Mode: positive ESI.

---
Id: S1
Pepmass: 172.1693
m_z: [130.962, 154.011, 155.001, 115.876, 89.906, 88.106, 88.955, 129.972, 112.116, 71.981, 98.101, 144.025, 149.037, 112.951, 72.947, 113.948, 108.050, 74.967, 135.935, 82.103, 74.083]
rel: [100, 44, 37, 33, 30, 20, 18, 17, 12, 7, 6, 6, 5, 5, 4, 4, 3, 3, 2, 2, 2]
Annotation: Best ion formula, uncertain: C10H22NO+. Some main peaks are unassigned, so the spectrum may be mixed. tR 61.5 min. Collision energy 35.

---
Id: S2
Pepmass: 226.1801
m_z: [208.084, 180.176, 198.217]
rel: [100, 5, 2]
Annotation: Best ion formula, uncertain: C13H24NO2+. Another ion of the same compound would help confirm this. Some main peaks are unassigned, so the spectrum may be mixed. tR 62.3 min. Collision energy 35.

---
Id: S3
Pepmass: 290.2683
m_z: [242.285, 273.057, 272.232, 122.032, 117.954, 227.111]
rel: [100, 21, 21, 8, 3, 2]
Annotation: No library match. Candidate ion formulas, none certain: C16H36NO3+ (29% of fragment height). tR 61.5 min. Collision energy 35.

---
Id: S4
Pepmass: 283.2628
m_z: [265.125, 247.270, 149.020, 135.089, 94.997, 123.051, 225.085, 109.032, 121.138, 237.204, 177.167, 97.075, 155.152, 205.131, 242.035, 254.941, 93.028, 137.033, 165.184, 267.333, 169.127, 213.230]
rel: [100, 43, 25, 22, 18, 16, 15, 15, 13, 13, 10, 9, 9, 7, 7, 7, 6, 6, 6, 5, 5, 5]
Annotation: Best ion formula, uncertain: C18H35O2+. Some main peaks are unassigned, so the spectrum may be mixed. tR 61.6 min. Collision energy 35.

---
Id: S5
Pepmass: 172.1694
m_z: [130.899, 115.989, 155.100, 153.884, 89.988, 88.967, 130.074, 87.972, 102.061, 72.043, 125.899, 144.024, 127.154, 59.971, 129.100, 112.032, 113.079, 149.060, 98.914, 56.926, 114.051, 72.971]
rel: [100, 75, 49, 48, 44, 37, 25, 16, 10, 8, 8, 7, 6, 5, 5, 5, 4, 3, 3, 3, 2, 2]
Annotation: Best ion formula, uncertain: C10H22NO+. Some main peaks are unassigned, so the spectrum may be mixed. tR 61.4 min. Collision energy 35.

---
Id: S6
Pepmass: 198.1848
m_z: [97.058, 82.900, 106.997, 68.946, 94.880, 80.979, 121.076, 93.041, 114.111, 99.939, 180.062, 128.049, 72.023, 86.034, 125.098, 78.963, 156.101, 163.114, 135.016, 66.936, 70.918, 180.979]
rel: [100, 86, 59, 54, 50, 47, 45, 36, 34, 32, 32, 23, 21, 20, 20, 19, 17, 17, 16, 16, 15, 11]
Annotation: Best ion formula, uncertain: C12H24NO+. Some main peaks are unassigned, so the spectrum may be mixed. The spectrum may be mixed. tR 62.1 min. Collision energy 35.

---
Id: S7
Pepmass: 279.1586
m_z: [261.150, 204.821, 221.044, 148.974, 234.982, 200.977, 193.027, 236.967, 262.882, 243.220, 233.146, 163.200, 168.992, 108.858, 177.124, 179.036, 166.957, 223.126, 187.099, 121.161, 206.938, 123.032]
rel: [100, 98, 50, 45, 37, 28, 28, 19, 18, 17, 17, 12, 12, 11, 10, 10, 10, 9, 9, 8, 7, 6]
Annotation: Best ion formula, uncertain: C16H23O4+. Some main peaks are unassigned, so the spectrum may be mixed. tR 60.7 min. Collision energy 35.

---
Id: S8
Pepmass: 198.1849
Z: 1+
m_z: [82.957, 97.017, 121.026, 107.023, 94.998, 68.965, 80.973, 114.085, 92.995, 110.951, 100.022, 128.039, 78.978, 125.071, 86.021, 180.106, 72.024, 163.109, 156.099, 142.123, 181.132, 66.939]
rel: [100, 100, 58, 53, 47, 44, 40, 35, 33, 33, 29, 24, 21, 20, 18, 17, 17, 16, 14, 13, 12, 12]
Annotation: Best ion formula, uncertain: C12H24NO+. Some main peaks are unassigned, so the spectrum may be mixed. tR 61.2 min. Collision energy 35.

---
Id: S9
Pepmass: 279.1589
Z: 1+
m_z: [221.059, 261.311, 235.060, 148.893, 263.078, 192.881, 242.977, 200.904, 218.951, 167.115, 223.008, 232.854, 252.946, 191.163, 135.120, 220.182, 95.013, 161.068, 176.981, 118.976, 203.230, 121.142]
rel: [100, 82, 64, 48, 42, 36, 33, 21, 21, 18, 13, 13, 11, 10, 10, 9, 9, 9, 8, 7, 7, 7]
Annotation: Best ion formula, uncertain: C16H23O4+. Some main peaks are unassigned, so the spectrum may be mixed. tR 60.7 min. Collision energy 35.

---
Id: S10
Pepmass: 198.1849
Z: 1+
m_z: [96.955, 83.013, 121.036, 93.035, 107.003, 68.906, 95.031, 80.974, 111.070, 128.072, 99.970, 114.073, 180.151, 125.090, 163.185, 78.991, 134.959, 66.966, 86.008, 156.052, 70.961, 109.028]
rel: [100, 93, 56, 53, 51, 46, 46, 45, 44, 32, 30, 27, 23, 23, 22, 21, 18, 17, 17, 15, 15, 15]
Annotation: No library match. Formula: undetermined. tR 60.8 min. Collision energy 35.

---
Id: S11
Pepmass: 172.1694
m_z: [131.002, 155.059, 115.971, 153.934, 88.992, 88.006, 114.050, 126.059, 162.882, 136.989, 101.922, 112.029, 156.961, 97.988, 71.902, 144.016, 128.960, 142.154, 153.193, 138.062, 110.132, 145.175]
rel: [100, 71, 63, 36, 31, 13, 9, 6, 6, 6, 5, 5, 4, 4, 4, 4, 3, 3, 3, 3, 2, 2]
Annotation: Best ion formula, uncertain: C10H22NO+. Some main peaks are unassigned, so the spectrum may be mixed. tR 61.0 min. Collision energy 35.

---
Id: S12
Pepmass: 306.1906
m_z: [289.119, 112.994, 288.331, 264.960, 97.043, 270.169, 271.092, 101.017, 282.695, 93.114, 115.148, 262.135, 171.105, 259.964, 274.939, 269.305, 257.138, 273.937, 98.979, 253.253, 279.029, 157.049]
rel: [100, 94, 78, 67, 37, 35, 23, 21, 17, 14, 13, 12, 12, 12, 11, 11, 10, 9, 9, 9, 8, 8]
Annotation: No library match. Formula: undetermined. Mass differences fit 2 H2O to 270.169. tR 61.4 min. Collision energy 35.

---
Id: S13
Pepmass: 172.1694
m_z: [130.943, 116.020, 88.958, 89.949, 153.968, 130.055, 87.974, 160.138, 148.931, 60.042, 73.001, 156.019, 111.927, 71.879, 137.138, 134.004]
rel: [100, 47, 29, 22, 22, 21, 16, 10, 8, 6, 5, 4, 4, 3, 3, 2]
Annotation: Best ion formula, uncertain: C10H22NO+. Some main peaks are unassigned, so the spectrum may be mixed. tR 61.9 min. Collision energy 35.

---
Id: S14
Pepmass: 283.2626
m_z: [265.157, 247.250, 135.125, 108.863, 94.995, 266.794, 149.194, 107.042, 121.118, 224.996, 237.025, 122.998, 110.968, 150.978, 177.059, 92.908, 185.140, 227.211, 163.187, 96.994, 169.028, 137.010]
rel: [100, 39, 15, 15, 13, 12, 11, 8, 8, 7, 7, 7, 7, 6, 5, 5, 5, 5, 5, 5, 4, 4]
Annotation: Best ion formula, uncertain: C18H35O2+. This scan alone may not settle the call. Some main peaks are unassigned, so the spectrum may be mixed. tR 60.7 min. Collision energy 35.

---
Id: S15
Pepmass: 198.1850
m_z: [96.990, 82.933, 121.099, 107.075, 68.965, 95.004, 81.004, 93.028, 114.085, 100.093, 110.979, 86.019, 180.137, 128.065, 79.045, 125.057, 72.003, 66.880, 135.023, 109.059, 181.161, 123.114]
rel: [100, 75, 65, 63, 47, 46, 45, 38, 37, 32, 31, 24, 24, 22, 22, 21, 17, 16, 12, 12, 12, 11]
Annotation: Best ion formula, uncertain: C12H24NO+. Some main peaks are unassigned, so the spectrum may be mixed. tR 61.7 min. Collision energy 35.

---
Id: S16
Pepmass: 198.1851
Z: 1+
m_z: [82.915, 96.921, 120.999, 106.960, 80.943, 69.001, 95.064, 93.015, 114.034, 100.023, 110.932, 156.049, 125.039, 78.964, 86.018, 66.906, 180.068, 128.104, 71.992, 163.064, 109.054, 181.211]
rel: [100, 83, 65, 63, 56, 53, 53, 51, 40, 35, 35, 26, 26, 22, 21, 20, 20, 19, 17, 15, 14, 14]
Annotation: Best ion formula, uncertain: C12H24NO+. Some main peaks are unassigned, so the spectrum may be mixed. tR 61.7 min. Collision energy 35.

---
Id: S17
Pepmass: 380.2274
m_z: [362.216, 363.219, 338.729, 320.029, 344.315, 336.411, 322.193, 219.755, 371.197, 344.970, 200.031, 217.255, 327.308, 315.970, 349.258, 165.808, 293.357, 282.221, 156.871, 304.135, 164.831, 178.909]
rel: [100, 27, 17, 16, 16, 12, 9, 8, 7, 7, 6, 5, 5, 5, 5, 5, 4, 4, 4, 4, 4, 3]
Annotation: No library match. Candidate ion formulas, none certain: C17H34NO8+ (16% of fragment height). Mass differences fit H2O to 362.216. tR 61.3 min. Collision energy 35.

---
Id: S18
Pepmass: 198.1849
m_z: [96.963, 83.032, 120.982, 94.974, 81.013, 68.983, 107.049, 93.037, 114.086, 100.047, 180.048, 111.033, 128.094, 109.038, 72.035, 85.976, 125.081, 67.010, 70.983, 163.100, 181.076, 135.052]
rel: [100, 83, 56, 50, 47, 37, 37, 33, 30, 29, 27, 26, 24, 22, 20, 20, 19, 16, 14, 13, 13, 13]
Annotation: Best ion formula, uncertain: C12H24NO+. Some main peaks are unassigned, so the spectrum may be mixed. tR 60.9 min. Collision energy 35.

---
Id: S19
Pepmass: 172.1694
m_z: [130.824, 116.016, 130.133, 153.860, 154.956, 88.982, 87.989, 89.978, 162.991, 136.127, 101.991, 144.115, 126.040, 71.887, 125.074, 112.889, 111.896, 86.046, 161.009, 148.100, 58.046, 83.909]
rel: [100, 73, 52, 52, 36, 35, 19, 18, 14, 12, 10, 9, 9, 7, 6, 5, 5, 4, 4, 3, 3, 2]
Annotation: Best ion formula, uncertain: C10H22NO+. Some main peaks are unassigned, so the spectrum may be mixed. tR 62.0 min. Collision energy 35.

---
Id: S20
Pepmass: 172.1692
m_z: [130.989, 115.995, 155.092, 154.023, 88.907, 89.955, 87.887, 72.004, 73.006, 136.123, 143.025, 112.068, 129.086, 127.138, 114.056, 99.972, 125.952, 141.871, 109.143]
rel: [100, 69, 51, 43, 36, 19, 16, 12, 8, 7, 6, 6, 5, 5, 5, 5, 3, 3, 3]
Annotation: Best ion formula, uncertain: C10H22NO+. Some main peaks are unassigned, so the spectrum may be mixed. tR 60.7 min. Collision energy 35.

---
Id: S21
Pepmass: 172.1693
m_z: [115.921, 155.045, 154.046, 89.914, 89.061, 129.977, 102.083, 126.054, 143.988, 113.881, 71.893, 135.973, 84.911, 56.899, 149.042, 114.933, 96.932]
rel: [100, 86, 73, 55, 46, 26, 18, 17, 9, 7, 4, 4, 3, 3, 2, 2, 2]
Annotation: Best ion formula, uncertain: C10H22NO+. Some main peaks are unassigned, so the spectrum may be mixed. The spectrum may be mixed. tR 61.0 min. Collision energy 35.

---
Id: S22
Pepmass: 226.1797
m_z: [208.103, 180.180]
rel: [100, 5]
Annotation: Best ion formula, uncertain: C13H24NO2+. Another ion of the same compound would help confirm this. Some main peaks are unassigned, so the spectrum may be mixed. The spectrum may be mixed. tR 62.3 min. Collision energy 35.

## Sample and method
Mass spectrometer: LTQ-FT (Thermo Fisher Scientific)
Sample metadata: a blank or control run
Project: LC-MS analysis of parsley
